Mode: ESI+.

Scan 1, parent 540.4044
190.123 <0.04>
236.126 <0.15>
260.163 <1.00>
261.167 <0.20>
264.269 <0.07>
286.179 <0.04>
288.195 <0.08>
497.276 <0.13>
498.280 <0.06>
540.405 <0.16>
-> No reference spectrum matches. Formula candidates: C31H58NO4S+ (score 0.40, explains 77%). Observed at 588 s.

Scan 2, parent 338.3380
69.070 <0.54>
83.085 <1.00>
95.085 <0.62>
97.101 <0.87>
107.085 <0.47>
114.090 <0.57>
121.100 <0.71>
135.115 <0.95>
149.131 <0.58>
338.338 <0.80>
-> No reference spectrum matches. No confident formula. Small ions: 97.101 C7H13+, 83.085 C6H11+, 69.070 C5H9+. Observed at 598 s.

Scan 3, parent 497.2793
317.194 <0.04>
319.264 <0.04>
367.166 <0.05> = C18H27N2O4S+ loss of C6H14N2O
369.269 <0.04> = C19H37N4OS+ loss of C5H4O4
383.184 <0.04> = C18H29N3O4S+•
439.283 <0.03> = C23H41N3O3S+•
441.219 <0.27> = C20H33N4O5S+ loss of C4H8
442.220 <0.11>
456.215 <0.04>
497.280 <1.00> = C24H41N4O5S+ (precursor)
-> Tentatively Cc1c(C)c(S(=O)(=O)NC(N)=NCCCC(N)C(=O)OC(C)(C)C)c(C)c2c1OC(C)(C)CC2 (C24H40N4O5S, [M+H]+). This scan alone may not settle the call. (p = 0.50). Observed at 603 s.
Structure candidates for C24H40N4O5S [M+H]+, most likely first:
Cc1c(C)c(S(=O)(=O)NC(N)=NCCCC(N)C(=O)OC(C)(C)C)c(C)c2c1OC(C)(C)CC2, p=0.50
Cc1c(C)c(S(=O)(=O)NC(N)=NCCCCNC(=O)OC(C)(C)C)c(C)c2c1OC(C)(C)CC2, p=0.04
something else, p=0.46

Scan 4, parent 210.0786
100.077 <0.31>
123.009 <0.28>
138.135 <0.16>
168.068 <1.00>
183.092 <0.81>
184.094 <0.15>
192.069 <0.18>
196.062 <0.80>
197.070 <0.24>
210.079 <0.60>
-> Composition C7H16NO4S+; not identified further. This scan alone may not settle the call. Observed at 625 s.

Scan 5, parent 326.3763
84.090 <0.01>
85.100 <0.02> = C6H13+
121.063 <0.02>
138.097 <0.01>
186.222 <0.25> = C12H28N+ loss of C10H20
187.224 <0.07>
227.085 <0.01>
237.983 <0.01>
251.086 <0.01>
326.376 <1.00> = C22H48N+ (precursor)
-> Tentatively Didecyl-dimethylammonium, CCCCCCCCCC[N+](C)(C)CCCCCCCCCC or a related isomer (C22H48N, [M]+). Class: Organonitrogen compounds. This scan alone may not settle the call. (p = 0.55). Observed at 749 s.
Structure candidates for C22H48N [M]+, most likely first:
Didecyl-dimethylammonium, CCCCCCCCCC[N+](C)(C)CCCCCCCCCC, p=0.27
something else, p=0.73

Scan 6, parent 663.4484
439.200 <0.41> = C26H32O4P+
440.204 <0.09>
495.261 <1.00> = C30H40O4P+ loss of C12H24
496.265 <0.33>
551.322 <0.86>
552.326 <0.35>
553.333 <0.05>
607.387 <0.58> = C38H56O4P+ loss of C4H8
608.389 <0.23>
663.448 <0.30> = C42H64O4P+ (precursor)
-> Likely Tris(2,4-di-tert-butylphenyl)phosphate, CC(C)(C)c1ccc(OP(=O)(Oc2ccc(C(C)(C)C)cc2C(C)(C)C)Oc2ccc(C(C)(C)C)cc2C(C)(C)C)c(C(C)(C)C)c1 (C42H63O4P, [M+H]+). (p = 0.84). Observed at 723 s.
Structure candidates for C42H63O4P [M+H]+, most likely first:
Tris(2,4-di-tert-butylphenyl)phosphate, CC(C)(C)c1ccc(OP(=O)(Oc2ccc(C(C)(C)C)cc2C(C)(C)C)Oc2ccc(C(C)(C)C)cc2C(C)(C)C)c(C(C)(C)C)c1, p=0.84
something else, p=0.16

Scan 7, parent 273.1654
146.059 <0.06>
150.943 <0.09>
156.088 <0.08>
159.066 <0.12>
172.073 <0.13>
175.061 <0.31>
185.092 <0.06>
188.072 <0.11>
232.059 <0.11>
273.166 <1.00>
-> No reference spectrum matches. No confident formula. Observed at 688 s.

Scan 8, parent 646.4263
216.138 <0.03> = C14H18NO+
234.147 <0.03>
262.143 <0.08> = C15H20NO3+
280.154 <0.07> = C15H22NO4+
474.279 <0.07> = C25H41NNaO6+ loss of C10H20O2
534.304 <0.05> = C27H45NNaO8+ loss of C8H16
586.405 <0.17> = C33H57NNaO6+ loss of C2H4O2
587.409 <0.07>
644.412 <0.06>
646.426 <1.00> = C35H61NNaO8+ (precursor)
-> Best ion formula, uncertain: C35H61NNaO8+. (p = 0.69). Observed at 584 s.

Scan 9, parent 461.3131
277.097 <0.06> = C17H13N2O2+ loss of C13H28
289.098 <0.05>
305.128 <0.06> = C19H17N2O2+ loss of C11H24
348.182 <0.82> = C22H24N2O2+•
349.187 <0.53>
350.193 <0.11>
361.190 <1.00> = C23H25N2O2+ loss of C7H16
362.194 <0.23>
363.198 <0.05>
461.315 <0.38> = C30H41N2O2+ (precursor)
-> C30H41N2O2+; most likely C30H40N2O2 as [M+H]+. No structure assigned. (p = 0.83). Observed at 625 s.

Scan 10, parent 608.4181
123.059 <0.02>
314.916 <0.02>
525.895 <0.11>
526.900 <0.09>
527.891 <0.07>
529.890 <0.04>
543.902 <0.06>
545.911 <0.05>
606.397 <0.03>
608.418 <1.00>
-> Best ion formula, uncertain: C36H60NNaO3P+. Another ion of the same compound would help confirm this. Observed at 675 s.

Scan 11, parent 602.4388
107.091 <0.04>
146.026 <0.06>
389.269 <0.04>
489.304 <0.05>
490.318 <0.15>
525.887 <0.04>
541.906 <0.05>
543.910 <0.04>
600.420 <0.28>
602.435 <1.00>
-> Best ion formula, uncertain: C34H61NNaO6+. This scan alone may not settle the call. Observed at 622 s.

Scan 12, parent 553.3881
263.197 <0.07> = C15H28NaO2+
313.180 <1.00> = C15H30NaO3S+
314.183 <0.13>
551.633 <0.05>
553.388 <0.50> = C30H58NaO5S+ (precursor)
-> C30H58NaO5S+; most likely C30H58O5S as [M+Na]+. No structure assigned. (p = 0.71). Observed at 643 s.
Structure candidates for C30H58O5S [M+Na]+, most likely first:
Didodecyl 3,3'-sulphinylbispropionate, CCCCCCCCCCCCOC(=O)CC[S+]([O-])CCC(=O)OCCCCCCCCCCCC, p=0.37
something else, p=0.63

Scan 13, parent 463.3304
239.080 <0.13> = C14H11N2O2+
251.080 <1.00> = C15H11N2O2+
252.086 <0.15>
350.198 <0.30> = C22H26N2O2+•
351.205 <0.48> = C22H27N2O2+ loss of C8H16
352.210 <0.11>
363.205 <0.84> = C23H27N2O2+ loss of C7H16
364.207 <0.13>
461.314 <0.09>
463.331 <0.41> = C30H43N2O2+ (precursor)
-> C30H43N2O2+; most likely C30H42N2O2 as [M+H]+. No structure assigned. (p = 0.91). Observed at 651 s.
Structure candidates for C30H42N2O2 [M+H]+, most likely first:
1,4-bis(2-ethylhexylamino)anthracene-9,10-dione, CCCCC(CC)CNc1ccc(NCC(CC)CCCC)c2c1C(=O)c1ccccc1C2=O, p=0.18
1,4-bis(octylamino)anthracene-9,10-dione, CCCCCCCCNc1ccc(NCCCCCCCC)c2c1C(=O)c1ccccc1C2=O, p=0.15
something else, p=0.67

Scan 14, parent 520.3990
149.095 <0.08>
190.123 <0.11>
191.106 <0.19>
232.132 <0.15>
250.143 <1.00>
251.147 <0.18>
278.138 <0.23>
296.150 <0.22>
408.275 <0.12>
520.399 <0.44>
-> Best ion formula, uncertain: C28H58NO5S+. This scan alone may not settle the call. Observed at 615 s.

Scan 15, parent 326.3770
146.026 <0.03>
153.049 <0.02>
157.079 <0.03>
184.204 <0.02>
186.222 <0.20> = C12H28N+ loss of C10H20
187.212 <0.02>
209.117 <0.02>
229.104 <0.02>
273.966 <0.03>
326.376 <1.00> = C22H48N+ (precursor)
-> [M]+ of C22H48N; probably Didecyl-dimethylammonium, CCCCCCCCCC[N+](C)(C)CCCCCCCCCC or a near isomer. Class: Organonitrogen compounds. (p = 0.83). Observed at 678 s.
Structure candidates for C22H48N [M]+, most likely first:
Didecyl-dimethylammonium, CCCCCCCCCC[N+](C)(C)CCCCCCCCCC, p=0.33
something else, p=0.67

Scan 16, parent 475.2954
242.126 <0.13>
244.141 <0.11>
251.046 <1.00> = C12H12O4P+
252.050 <0.16>
307.108 <0.98> = C16H20O4P+ loss of C12H24
308.110 <0.15>
356.270 <0.12>
363.171 <0.94> = C20H28O4P+ loss of C8H16
363.216 <0.24>
364.175 <0.22>
-> Tentatively bis(2,4-ditert-butylphenyl) hydrogen phosphate, CC(C)(C)c1ccc(OP(=O)(O)Oc2ccc(C(C)(C)C)cc2C(C)(C)C)c(C(C)(C)C)c1 (C28H43O4P, [M+H]+). (p = 0.68). Observed at 607 s.
Structure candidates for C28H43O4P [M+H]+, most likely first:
bis(2,4-ditert-butylphenyl) hydrogen phosphate, CC(C)(C)c1ccc(OP(=O)(O)Oc2ccc(C(C)(C)C)cc2C(C)(C)C)c(C(C)(C)C)c1, p=0.68
something else, p=0.32

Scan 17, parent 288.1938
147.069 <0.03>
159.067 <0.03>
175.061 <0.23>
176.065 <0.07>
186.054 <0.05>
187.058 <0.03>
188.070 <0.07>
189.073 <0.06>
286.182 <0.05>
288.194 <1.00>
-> Composition C18H26NO2+; not identified further. This scan alone may not settle the call. Observed at 685 s.

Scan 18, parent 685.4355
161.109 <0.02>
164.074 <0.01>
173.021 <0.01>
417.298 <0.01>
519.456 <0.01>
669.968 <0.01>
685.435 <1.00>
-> Composition C42H63NaO4P+; not identified further. Another ion of the same compound would help confirm this. Observed at 720 s.

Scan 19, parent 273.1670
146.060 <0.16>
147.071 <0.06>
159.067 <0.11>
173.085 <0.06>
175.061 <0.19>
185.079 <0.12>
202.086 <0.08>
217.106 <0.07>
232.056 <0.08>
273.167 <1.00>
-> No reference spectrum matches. No confident formula. Neutral losses: C4H8 to 217.106. Observed at 653 s.

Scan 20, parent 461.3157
251.081 <0.11> = C15H11N2O2+
252.090 <0.05> = C15H12N2O2+•
334.178 <0.04> = C22H24NO2+ loss of C8H17N
349.189 <0.15> = C22H25N2O2+ loss of C8H16
350.200 <0.05>
351.205 <0.05> = C22H27N2O2+ loss of C8H14
361.190 <0.23> = C23H25N2O2+ loss of C7H16
362.199 <0.10> = C23H26N2O2+•
363.211 <0.10>
461.316 <1.00> = C30H41N2O2+ (precursor)
-> C30H41N2O2+; most likely C30H40N2O2 as [M+H]+. No structure assigned. This scan alone may not settle the call. (p = 0.74). Observed at 649 s.

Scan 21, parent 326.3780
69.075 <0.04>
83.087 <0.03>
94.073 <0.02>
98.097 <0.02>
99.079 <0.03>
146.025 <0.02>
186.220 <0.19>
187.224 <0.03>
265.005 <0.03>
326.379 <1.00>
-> Tentatively Didecyl-dimethylammonium, CCCCCCCCCC[N+](C)(C)CCCCCCCCCC or a related isomer (C22H48N, [M]+). Observed at 635 s.

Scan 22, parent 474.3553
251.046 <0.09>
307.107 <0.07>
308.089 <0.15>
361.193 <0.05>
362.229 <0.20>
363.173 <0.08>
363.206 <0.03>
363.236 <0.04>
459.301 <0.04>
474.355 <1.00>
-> Best ion formula, uncertain: C29H48NO4+. Observed at 589 s.

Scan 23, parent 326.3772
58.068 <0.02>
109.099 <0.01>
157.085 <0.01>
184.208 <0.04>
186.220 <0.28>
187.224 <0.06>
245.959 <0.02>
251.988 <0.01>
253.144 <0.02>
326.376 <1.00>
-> Composition C22H48N+; not identified further. Observed at 713 s.

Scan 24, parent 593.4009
167.071 <0.07> = C9H11O3+
195.066 <0.05> = C10H11O4+
213.074 <0.30>
310.313 <0.09>
421.255 <0.09> = C22H38NaO6+ loss of C10H20O2
479.264 <0.09> = C24H40NaO8+ loss of C8H18
481.274 <0.07> = C24H42NaO8+ loss of C8H16
533.380 <0.19> = C30H54NaO6+ loss of C2H4O2
591.386 <0.35>
593.401 <1.00> = C32H58NaO8+ (precursor)
-> Composition C32H58NaO8+; not identified further. Class: Carboxylic acids and derivatives. (p = 0.93). Observed at 610 s.

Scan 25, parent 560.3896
197.080 <0.09> = C10H13O4+
236.127 <0.16>
305.171 <0.05> = C16H26NaO4+
388.246 <0.10> = C21H35NNaO4+ loss of C10H20O2
446.250 <0.07> = C23H37NNaO6+ loss of C8H18
448.267 <0.09> = C23H39NNaO6+ loss of C8H16
500.371 <0.20> = C29H51NNaO4+ loss of C2H4O2
501.372 <0.07>
558.374 <0.19>
560.389 <1.00> = C31H55NNaO6+ (precursor)
-> C31H55NNaO6+; most likely C31H55NO6 as [M+Na]+. No structure assigned. (p = 0.82). Observed at 584 s.

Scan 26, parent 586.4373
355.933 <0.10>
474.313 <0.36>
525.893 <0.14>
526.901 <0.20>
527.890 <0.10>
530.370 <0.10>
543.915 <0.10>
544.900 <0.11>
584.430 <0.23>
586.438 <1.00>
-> Best ion formula, uncertain: C36H61NO3P+. This scan alone may not settle the call. Observed at 680 s.

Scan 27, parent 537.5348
281.294 <0.22> = C18H37N2+
282.277 <1.00> = C18H36NO+
283.281 <0.10>
284.285 <0.07>
299.305 <0.32> = C18H39N2O+
300.308 <0.08>
537.536 <0.04> = C34H69N2O2+ (precursor)
-> Tentatively N-[2-(hexadecanoylamino)ethyl]hexadecanamide, CCCCCCCCCCCCCCCC(=O)NCCNC(=O)CCCCCCCCCCCCCCC or a related isomer (C34H68N2O2, [M+H]+). Class: Fatty Acyls. (p = 0.67). Observed at 643 s.
Structure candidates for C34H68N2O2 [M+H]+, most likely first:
N-[2-(hexadecanoylamino)ethyl]hexadecanamide, CCCCCCCCCCCCCCCC(=O)NCCNC(=O)CCCCCCCCCCCCCCC, p=0.67
something else, p=0.33

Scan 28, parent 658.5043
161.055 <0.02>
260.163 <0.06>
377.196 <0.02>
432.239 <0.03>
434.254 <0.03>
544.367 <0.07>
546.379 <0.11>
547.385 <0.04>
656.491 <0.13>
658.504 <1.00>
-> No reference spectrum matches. Formula candidates: C37H72NO6S+ (score 0.18, explains 78%). Observed at 660 s.

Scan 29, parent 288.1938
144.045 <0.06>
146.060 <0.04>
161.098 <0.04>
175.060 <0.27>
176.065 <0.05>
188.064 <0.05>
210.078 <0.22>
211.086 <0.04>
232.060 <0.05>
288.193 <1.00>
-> Best ion formula, uncertain: C18H26NO2+. Observed at 749 s.

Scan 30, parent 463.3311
239.080 <0.11> = C14H11N2O2+
251.081 <1.00> = C15H11N2O2+
252.085 <0.22>
265.103 <0.10>
334.176 <0.13>
350.200 <0.39> = C22H26N2O2+•
351.205 <0.41> = C22H27N2O2+ loss of C8H16
363.206 <0.77> = C23H27N2O2+ loss of C7H16
364.208 <0.26>
463.327 <0.43> = C30H43N2O2+ (precursor)
-> C30H43N2O2+; most likely C30H42N2O2 as [M+H]+. No structure assigned. Class: Anthracenes. (p = 0.87). Observed at 675 s.
Structure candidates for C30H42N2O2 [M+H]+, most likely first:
1,4-bis(2-ethylhexylamino)anthracene-9,10-dione, CCCCC(CC)CNc1ccc(NCC(CC)CCCC)c2c1C(=O)c1ccccc1C2=O, p=0.18
1,4-bis(octylamino)anthracene-9,10-dione, CCCCCCCCNc1ccc(NCCCCCCCC)c2c1C(=O)c1ccccc1C2=O, p=0.15
something else, p=0.67

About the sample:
Source: Pseudomonas aeruginosa
Mass spectrometer: impact
Study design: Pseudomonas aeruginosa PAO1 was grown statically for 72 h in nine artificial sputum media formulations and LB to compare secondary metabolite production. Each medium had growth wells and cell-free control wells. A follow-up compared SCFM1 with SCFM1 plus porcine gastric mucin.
Sample metadata: strain: PAO1; porcine gastric mucin % w/v: 0.5; time: 72 h; medium: SCFM3 artificial sputum medium; setting: static 24-well plate, 37 C
Study: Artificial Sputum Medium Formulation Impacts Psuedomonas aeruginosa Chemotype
